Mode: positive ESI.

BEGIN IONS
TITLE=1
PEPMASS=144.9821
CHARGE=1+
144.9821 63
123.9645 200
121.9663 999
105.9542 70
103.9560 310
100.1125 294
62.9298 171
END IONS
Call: Reads as inorganic or metal-containing ion. (p = 0.80). Retention 432 s.

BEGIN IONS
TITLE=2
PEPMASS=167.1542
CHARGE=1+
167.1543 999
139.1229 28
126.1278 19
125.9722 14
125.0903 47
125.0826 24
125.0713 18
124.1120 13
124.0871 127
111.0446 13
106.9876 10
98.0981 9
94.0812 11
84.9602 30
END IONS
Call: Best ion formula, uncertain: C10H19N2+. A better scan would help confirm this. Retention 423 s.

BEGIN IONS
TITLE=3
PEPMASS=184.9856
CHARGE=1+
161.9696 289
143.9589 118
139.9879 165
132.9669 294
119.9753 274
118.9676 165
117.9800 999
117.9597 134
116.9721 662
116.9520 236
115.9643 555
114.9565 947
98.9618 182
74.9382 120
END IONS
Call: Reads as inorganic or metal-containing ion. A better scan would help confirm this. (p = 0.78). Retention 428 s.

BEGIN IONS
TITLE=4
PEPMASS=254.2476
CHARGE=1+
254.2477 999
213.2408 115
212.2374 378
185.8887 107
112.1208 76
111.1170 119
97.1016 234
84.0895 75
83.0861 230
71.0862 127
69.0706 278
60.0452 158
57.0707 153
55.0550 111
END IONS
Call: C16H32NO+; most likely C16H31NO as [M+H]+. No structure assigned. (p = 0.80). Retention 432 s.
Peak formulas, by exact mass: 254.2477: C16H32NO+ (precursor); 212.2374: C14H30N+; 111.1170: C8H15+; 97.1016: C7H13+; 83.0861: C6H11+; 71.0862: C5H11+; 69.0706: C5H9+; 60.0452: C2H6NO+; 57.0707: C4H9+; 55.0550: C4H7+

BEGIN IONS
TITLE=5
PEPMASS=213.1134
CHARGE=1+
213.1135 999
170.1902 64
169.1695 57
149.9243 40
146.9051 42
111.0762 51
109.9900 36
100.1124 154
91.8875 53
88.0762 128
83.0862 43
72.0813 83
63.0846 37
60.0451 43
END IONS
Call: Best ion formula, uncertain: C12H13N4+. Another ion of the same compound would help confirm this. Retention 426 s.

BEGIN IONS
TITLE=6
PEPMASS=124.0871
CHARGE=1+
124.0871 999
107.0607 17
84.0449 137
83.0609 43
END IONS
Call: Ion formula C6H10N3+; adduct and structure open. Retention 435 s.

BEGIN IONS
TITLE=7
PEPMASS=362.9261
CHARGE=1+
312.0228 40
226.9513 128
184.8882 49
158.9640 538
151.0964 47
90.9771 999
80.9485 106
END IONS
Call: Likely salt cluster ion: C5H5O10Na6+. (p = 0.94). Retention 415 s.

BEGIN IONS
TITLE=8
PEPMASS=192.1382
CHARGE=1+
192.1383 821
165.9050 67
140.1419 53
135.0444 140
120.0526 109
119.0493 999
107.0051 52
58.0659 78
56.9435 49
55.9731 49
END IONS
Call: Ion formula C12H18NO+; adduct and structure open. A better scan would help confirm this. (p = 0.98). Retention 436 s.
Peak formulas, by exact mass: 192.1383: C12H18NO+ (precursor); 119.0493: C8H7O+; 58.0659: C3H8N+

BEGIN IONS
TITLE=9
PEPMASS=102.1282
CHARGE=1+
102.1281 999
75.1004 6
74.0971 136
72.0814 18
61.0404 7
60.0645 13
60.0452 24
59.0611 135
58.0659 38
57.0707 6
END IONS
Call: Likely Triethylamine, CCN(CC)CC (C6H15N, [M+H]+). Class: Organonitrogen compounds. (p = 0.80). Retention 420 s.
Peak formulas, by exact mass: 102.1281: C6H16N+ (precursor); 74.0971: C4H12N+; 72.0814: C4H10N+; 58.0659: C3H8N+; 57.0707: C4H9+
Candidates for C6H15N [M+H]+, with the chance of each: Triethylamine, CCN(CC)CC 0.80; not listed 0.20

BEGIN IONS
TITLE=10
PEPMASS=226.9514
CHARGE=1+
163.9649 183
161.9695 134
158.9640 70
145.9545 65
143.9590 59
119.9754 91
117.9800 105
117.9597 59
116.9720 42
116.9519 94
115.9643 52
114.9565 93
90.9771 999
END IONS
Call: Reads as inorganic or metal-containing ion. (p = 0.80). Retention 432 s.

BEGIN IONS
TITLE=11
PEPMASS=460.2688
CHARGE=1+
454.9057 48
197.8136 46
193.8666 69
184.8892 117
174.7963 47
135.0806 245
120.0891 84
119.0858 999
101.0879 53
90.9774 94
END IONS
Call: Best ion formula, uncertain: C26H38NO6+. A better scan would help confirm this. (p = 0.70). Retention 427 s.
Peak formulas, by exact mass: 135.0806: C9H11O+; 119.0858: C9H11+

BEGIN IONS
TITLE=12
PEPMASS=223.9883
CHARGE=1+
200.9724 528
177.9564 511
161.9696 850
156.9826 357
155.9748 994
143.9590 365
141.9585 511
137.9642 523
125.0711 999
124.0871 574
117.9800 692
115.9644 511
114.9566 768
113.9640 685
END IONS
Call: Reads as inorganic or metal-containing ion. (p = 0.80). Retention 417 s.

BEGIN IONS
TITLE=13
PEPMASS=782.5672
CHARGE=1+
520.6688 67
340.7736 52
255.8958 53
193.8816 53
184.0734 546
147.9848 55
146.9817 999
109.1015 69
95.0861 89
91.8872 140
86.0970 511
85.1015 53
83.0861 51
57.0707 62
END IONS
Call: C42H82NNaO8P+; most likely C42H82NO8P as [M+Na]+. No structure assigned. Class: Glycerophospholipids. (p = 0.71). Retention 416 s.
Peak formulas, by exact mass: 146.9817: C2H5NaO4P+; 109.1015: C8H13+; 95.0861: C7H11+; 86.0970: C5H12N+; 85.1015: C6H13+; 83.0861: C6H11+; 57.0707: C4H9+

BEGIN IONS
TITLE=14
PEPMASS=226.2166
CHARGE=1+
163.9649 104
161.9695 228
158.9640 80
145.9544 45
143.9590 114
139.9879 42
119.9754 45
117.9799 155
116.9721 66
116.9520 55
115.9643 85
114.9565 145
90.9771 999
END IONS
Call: Reads as inorganic or metal-containing ion. (p = 0.80). Retention 427 s.

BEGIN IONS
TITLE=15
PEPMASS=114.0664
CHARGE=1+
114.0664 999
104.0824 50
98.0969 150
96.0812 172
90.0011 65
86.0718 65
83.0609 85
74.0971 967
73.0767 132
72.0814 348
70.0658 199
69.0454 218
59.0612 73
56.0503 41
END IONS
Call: Best ion formula, uncertain: C4H8N3O+. This spectrum alone may not be enough to confirm it. Retention 435 s.

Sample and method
Source: Homo sapiens
Mass spectrometer: Q Exactive
Study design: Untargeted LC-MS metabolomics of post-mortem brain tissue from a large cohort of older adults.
This injection: material: brain tissue
Project: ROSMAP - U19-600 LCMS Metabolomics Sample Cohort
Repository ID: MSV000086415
